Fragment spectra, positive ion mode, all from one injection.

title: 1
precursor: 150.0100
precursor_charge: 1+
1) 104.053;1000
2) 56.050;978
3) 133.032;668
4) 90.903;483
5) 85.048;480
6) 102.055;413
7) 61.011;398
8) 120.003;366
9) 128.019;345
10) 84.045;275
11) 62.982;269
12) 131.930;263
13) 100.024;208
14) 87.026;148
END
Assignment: No formula scored well. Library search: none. Elutes at 15 s.

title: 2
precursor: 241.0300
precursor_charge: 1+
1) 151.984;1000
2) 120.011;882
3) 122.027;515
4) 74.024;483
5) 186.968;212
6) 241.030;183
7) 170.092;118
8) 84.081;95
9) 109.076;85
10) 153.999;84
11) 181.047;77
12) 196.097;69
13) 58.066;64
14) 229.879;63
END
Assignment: [M+H]+ of C6H12N2O4S2, probably Cystine, NC(CSSCC(N)C(=O)O)C(=O)O. Class: Carboxylic acids and derivatives. Confidence 0.88. Elutes at 19 s.
Assigned peaks: 241.030 = C6H13N2O4S2+ precursor; 153.999 = C3H8NO2S2+; 151.984 = C3H6NO2S2+; 122.027 = C3H8NO2S+; 120.011 = C3H6NO2S+; 109.076 = C6H9N2+; 84.081 = C5H10N+; 74.024 = C2H4NO2+; 58.066 = C3H8N+
Possible structures for C6H12N2O4S2 [M+H]+ (probability): Cystine, NC(CSSCC(N)C(=O)O)C(=O)O: 0.88; none of these: 0.12

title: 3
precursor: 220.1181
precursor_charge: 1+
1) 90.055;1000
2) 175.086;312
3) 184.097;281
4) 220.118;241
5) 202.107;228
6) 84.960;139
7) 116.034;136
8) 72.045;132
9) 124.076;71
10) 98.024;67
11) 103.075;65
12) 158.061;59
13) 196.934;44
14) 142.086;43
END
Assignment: [M+H]+ of C9H17NO5, probably pantothenic acid, CC(C)(CO)C(O)C(=O)NCCC(=O)O. Confidence 0.88. Elutes at 32 s.
Assigned peaks: 220.118 = C9H18NO5+ precursor; 202.107 = C9H16NO4+; 184.097 = C9H14NO3+; 142.086 = C7H12NO2+; 124.076 = C7H10NO+; 116.034 = C4H6NO3+ (piece *C(=O)NCCC(=O)O); 103.075 = C5H11O2+ (piece *C(O)C(C)(C)CO); 98.024 = C4H4NO2+; 90.055 = C3H8NO2+; 72.045 = C3H6NO+
Possible structures for C9H17NO5 [M+H]+ (probability): pantothenic acid, CC(C)(CO)C(O)C(=O)NCCC(=O)O: 0.88; none of these: 0.12

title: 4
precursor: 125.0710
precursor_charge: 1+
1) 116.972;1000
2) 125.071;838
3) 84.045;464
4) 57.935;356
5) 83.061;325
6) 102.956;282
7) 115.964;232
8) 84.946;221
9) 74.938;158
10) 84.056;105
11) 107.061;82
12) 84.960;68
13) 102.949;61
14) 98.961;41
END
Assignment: Ion formula C6H9N2O+; adduct and structure open. Elutes at 535 s.

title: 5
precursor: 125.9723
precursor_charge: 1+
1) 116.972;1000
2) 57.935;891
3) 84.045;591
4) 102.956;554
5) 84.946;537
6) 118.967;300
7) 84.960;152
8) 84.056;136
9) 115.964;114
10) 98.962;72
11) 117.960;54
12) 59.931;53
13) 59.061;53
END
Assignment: Likely inorganic or metal-containing ion. Confidence 0.80. Elutes at 538 s.

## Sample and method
Species: Mus musculus
Mass spectrometer: Q Exactive
Extract: methanol-water (1:1)
Method: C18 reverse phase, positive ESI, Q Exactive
Sex: female
Project: ABX 3D Mouse Plates 17-21
Keywords: Antibiotics, mouse models
Repository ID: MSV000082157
